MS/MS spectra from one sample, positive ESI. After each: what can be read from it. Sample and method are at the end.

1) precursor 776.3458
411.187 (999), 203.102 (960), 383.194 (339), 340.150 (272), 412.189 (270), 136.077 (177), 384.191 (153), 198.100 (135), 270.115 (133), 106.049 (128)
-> Best ion formula, uncertain: C35H50N7O13+. This spectrum alone may not be enough to confirm it. (p = 0.54). Elutes at 210 s.

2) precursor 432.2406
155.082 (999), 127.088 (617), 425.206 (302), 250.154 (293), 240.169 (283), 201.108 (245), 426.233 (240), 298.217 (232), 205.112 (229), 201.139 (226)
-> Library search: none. Formula: undetermined. Elutes at 175 s.

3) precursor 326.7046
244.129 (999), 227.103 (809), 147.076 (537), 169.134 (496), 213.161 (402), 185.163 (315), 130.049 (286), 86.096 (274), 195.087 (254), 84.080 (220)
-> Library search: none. Formula: undetermined. Small ions: 86.096 C5H12N+, 84.080 C5H10N+. Often a marker: 86.096 (leucine or isoleucine immonium), 84.080 (lysine or pipecolate immonium); isomers are possible. Elutes at 199 s.

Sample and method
Study organism: Homo sapiens
Instrument: maXis
Preparation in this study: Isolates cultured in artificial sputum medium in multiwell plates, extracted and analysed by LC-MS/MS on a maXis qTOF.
Medium: artificial sputum medium
Material: culture
Data set: CF Strains ASM Media
Repository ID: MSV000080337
